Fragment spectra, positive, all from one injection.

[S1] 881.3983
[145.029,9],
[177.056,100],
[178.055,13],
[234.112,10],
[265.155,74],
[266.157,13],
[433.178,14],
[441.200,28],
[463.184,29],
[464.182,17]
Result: Tentative composition C48H57N4O12+. Another ion of the same compound would help confirm this. (p = 0.72). It comes off at 3.7 min.
Peak formulas, by exact mass: m/z 145.029 C9H5O2+ | m/z 234.112 C13H16NO3+ | m/z 265.155 C14H21N2O3+ | m/z 464.182 C25H26N3O6+

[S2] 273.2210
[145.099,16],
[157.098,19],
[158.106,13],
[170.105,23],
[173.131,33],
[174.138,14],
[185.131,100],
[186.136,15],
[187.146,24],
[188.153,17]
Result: Tentative composition C19H29O+. Much of the strong signal is not assigned to this ion. It comes off at 4.0 min.

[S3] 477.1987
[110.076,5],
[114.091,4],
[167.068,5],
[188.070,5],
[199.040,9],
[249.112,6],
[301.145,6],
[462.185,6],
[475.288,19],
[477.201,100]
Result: C25H30N2NaO6+; most likely C25H30N2O6 as [M+Na]+. No structure assigned. Class: Cinnamic acids and derivatives. Another ion of the same compound would help confirm this. (p = 0.93). It comes off at 3.9 min.
Peak formulas, by exact mass: m/z 114.091 C6H12NO+ | m/z 167.068 C7H12NaO3+ | m/z 188.070 C11H10NO2+ | m/z 199.040 C12H7O3+ | m/z 301.145 C18H21O4+ | m/z 477.201 C25H30N2NaO6+ (precursor)

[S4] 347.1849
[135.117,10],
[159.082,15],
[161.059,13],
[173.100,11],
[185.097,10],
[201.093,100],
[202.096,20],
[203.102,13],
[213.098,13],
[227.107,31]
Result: C20H27O5+; most likely C20H26O5 as [M+H]+. No structure assigned. It comes off at 4.0 min.

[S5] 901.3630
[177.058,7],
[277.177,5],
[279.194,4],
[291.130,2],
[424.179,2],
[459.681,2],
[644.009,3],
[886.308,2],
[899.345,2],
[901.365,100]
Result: Tentative composition C48H54N4NaO12+. Another ion of the same compound would help confirm this. (p = 0.72). It comes off at 4.2 min.
Peak formulas, by exact mass: m/z 177.058 C13H7N+• | m/z 279.194 C15H28NaO3+ | m/z 291.130 C10H19N4O6+ | m/z 901.365 C48H54N4NaO12+ (precursor)

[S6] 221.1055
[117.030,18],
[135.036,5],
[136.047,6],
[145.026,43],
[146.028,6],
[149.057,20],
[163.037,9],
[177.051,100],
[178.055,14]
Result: Probably not a sample metabolite as such: calcium adduct ion, CaC6H19N3O3+. (p = 0.62). It comes off at 3.8 min.

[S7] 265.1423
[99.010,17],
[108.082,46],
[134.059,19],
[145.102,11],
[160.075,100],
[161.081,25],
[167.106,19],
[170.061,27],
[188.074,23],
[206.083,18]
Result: Low-mass fragments fit 145.102 C11H13+. It comes off at 3.5 min.

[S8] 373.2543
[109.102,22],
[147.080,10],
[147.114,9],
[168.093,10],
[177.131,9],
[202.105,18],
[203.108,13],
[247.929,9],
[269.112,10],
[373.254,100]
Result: Unknown. It comes off at 3.8 min.

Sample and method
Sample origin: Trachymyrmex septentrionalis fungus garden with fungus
MS platform: maXis
Study design: Fungus gardens of the ant Trachymyrmex septentrionalis colonized with the fungal strain JKS1884 were deconstructed into many sub-samples and extracted for metabolomics. The design maps chemistry across fungus garden pieces, with ants, blanks and standards as controls.
Sample metadata: extract: dichloromethane-methanol 2:1; strain: JKS1884; material: fungus garden; method: C18 reverse phase, ESI positive, maXis Q-TOF
Project: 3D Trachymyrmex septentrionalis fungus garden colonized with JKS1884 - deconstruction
